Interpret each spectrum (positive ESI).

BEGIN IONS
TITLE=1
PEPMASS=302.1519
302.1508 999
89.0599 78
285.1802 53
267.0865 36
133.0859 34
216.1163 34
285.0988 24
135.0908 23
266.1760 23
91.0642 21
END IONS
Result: Precursor loses HCl to 266.1760. Low-mass fragments fit 133.0859 C6H13O3+, 89.0599 C4H9O2+. Possible markers: 133.0859 (polyethylene glycol unit), 89.0599 (polyethylene glycol unit). tR 0.8 min.

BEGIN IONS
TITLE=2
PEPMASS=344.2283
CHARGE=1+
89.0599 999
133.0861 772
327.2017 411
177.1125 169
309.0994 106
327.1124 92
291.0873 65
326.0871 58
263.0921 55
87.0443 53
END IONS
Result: [M+NH4]+ of C14H30O8; probably heptaethylene glycol, OCCOCCOCCOCCOCCOCCOCCO or a near isomer. tR 1.0 min.
Ranked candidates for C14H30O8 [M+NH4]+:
heptaethylene glycol, OCCOCCOCCOCCOCCOCCOCCO 0.14
other 0.86
Peaks:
87.0443 C4H7O2+
89.0599 C4H9O2+
133.0861 C6H13O3+
177.1125 C8H17O4+
327.2017 C14H31O8+

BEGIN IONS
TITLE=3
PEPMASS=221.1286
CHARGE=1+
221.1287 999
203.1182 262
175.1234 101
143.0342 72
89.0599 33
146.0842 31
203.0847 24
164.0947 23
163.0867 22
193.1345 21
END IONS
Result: Likely formula C12H16N2O2 ([M+H]+, ion C12H17N2O2+). tR 2.2 min.
Peaks:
146.0842 C9H10N2+•
163.0867 C9H11N2O+
175.1234 C11H15N2+
193.1345 C11H17N2O+
203.1182 C12H15N2O+
221.1287 C12H17N2O2+ (precursor)

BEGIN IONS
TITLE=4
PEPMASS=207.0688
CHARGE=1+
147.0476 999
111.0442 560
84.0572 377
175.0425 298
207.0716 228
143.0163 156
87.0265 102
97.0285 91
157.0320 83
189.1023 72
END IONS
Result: Likely formula C8H14O4S ([M+H]+, ion C8H15O4S+). tR 2.4 min.
Peaks:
87.0265 C4H7S+
97.0285 C5H5O2+
111.0442 C6H7O2+
143.0163 C6H7O2S+
147.0476 C6H11O2S+
157.0320 C7H9O2S+
175.0425 C7H11O3S+

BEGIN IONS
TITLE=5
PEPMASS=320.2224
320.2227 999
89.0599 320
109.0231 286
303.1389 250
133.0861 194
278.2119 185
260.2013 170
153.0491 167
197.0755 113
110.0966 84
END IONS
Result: Likely formula C19H29NO3 ([M+H]+, ion C19H30NO3+). tR 4.3 min.
Peaks:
110.0966 C7H12N+
260.2013 C17H26NO+
278.2119 C17H28NO2+
320.2227 C19H30NO3+ (precursor)

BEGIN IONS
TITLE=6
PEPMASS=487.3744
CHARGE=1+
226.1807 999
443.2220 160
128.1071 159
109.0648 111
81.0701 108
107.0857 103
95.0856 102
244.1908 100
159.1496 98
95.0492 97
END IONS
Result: Best ion formula, uncertain: C26H51N2O6+. tR 7.2 min.
Peaks:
81.0701 C6H9+
95.0492 C6H7O+
95.0856 C7H11+
107.0857 C8H11+
109.0648 C7H9O+
128.1071 C7H14NO+
159.1496 C8H19N2O+
226.1807 C13H24NO2+
244.1908 C13H26NO3+

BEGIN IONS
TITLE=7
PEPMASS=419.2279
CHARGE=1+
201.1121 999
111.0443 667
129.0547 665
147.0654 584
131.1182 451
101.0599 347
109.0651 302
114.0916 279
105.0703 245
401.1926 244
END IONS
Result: [M+H]+ of C20H34O9; a weak lead is (AA-BD)2 linear, O=C(O)CCCCC(=O)OCCCCOC(=O)CCCCC(=O)OCCCCO or something close to it. Another ion of the same compound would help confirm this. tR 7.3 min.
Peaks:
101.0599 C5H9O2+
105.0703 C8H9+
109.0651 C7H9O+
111.0443 C6H7O2+
129.0547 C6H9O3+
147.0654 C6H11O4+
201.1121 C10H17O4+

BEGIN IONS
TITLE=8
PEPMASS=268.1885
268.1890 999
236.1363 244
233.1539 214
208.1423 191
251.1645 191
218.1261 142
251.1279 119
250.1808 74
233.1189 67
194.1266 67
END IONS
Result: Unassigned. tR 7.5 min.

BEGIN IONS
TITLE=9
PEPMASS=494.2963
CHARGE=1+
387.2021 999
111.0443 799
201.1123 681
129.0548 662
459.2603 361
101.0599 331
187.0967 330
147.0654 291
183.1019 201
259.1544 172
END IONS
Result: Likely formula C23H40O10 ([M+NH4]+, ion C23H44NO10+). tR 7.7 min.
Peaks:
101.0599 C5H9O2+
111.0443 C6H7O2+
129.0548 C6H9O3+
147.0654 C6H11O4+
183.1019 C10H15O3+
187.0967 C9H15O4+
201.1123 C10H17O4+
259.1544 C13H23O5+
459.2603 C23H39O9+

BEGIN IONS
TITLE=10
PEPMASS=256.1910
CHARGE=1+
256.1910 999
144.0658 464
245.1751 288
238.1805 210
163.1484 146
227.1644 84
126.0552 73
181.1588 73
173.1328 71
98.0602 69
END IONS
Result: Likely formula C14H25NO3 ([M+H]+, ion C14H26NO3+). Class: Pyrrolidines. tR 7.8 min.
Ranked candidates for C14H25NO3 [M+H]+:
1-(2-ethylhexyl)-6-oxopiperidine-3-carboxylic acid, CCCCC(CC)CN1CC(C(=O)O)CCC1=O 0.37
1-octan-2-yl-6-oxopiperidine-3-carboxylic acid, CCCCCCC(C)N1CC(C(=O)O)CCC1=O 0.05
1-octyl-6-oxopiperidine-3-carboxylic acid, CCCCCCCCN1CC(C(=O)O)CCC1=O 0.04
other 0.54
Peaks:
98.0602 C5H8NO+
126.0552 C6H8NO2+
144.0658 C6H10NO3+
163.1484 C12H19+
173.1328 C13H17+
181.1588 C12H21O+
227.1644 C13H23O3+
238.1805 C14H24NO2+
256.1910 C14H26NO3+ (precursor)

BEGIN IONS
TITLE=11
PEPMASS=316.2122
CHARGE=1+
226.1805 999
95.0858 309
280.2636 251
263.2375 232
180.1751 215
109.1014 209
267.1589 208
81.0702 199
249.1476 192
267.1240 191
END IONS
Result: Best ion formula, uncertain: C16H30NO5+. tR 8.2 min.
Peaks:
81.0702 C6H9+
95.0858 C7H11+
109.1014 C8H13+
180.1751 C12H22N+
226.1805 C13H24NO2+
267.1589 C15H23O4+

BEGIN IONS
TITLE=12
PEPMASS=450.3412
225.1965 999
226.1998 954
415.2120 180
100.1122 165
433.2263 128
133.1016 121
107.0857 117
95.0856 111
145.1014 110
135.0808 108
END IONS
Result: Low-mass fragments fit 145.1014 C11H13+, 135.0808 C9H11O+, 133.1016 C10H13+, 107.0857 C8H11+, 100.1122 C6H14N+, 95.0856 C7H11+. tR 8.4 min.

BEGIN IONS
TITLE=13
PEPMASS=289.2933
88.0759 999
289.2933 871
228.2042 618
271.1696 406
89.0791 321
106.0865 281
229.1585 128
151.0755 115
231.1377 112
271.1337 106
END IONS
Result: Low-mass fragments fit 88.0759 C4H10NO+. tR 8.6 min.

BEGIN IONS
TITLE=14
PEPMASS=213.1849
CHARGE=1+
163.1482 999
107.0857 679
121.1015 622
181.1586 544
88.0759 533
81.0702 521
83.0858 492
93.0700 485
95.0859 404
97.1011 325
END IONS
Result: Best ion formula, uncertain: C13H25O2+. The call may need more than this one scan. tR 9.0 min.
Peaks:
81.0702 C6H9+
83.0858 C6H11+
93.0700 C7H9+
95.0859 C7H11+
97.1011 C7H13+
107.0857 C8H11+
163.1482 C12H19+
181.1586 C12H21O+

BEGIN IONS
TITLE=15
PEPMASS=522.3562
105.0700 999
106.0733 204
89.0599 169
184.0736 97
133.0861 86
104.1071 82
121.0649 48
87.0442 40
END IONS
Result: Composition C26H53NO7P+; not identified further. Class: Glycerophospholipids. This scan alone may not settle the call. tR 10.2 min.
Peaks:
87.0442 C4H7O2+
104.1071 C5H14NO+
105.0700 C8H9+
121.0649 C8H9O+
184.0736 C5H15NO4P+

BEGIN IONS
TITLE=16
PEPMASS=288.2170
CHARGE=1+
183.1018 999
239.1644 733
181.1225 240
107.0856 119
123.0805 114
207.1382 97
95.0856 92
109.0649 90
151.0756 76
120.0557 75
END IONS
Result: Low-mass fragments fit 120.0557 C6H6N3+, 95.0856 C7H11+. Tentative formulas, best first: C15H30NO4+ 0.34. tR 10.2 min.

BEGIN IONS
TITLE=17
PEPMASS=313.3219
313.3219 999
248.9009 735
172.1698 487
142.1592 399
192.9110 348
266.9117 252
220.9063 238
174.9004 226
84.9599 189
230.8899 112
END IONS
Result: Likely formula C19H40N2O ([M+H]+, ion C19H41N2O+). Much of the strong signal is not assigned to this ion. tR 13.0 min.

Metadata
Source given for the study: Ocean Environmental Samples
MS platform: Q Exactive
Sample metadata: method: Q Exactive
Dataset: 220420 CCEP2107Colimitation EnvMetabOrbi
